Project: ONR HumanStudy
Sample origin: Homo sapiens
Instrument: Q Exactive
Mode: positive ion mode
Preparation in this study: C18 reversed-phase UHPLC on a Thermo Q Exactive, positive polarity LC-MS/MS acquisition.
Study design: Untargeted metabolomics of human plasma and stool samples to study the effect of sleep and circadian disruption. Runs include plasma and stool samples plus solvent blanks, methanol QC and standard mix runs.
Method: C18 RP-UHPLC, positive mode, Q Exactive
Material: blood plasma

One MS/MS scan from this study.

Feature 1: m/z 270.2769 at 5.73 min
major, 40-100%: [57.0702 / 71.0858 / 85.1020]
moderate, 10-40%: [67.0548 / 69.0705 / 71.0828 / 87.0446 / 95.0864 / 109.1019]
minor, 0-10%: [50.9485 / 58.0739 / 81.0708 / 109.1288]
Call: Low-mass fragments fit 69.0705 C5H9+, 67.0548 C5H7+, 57.0702 C4H9+.
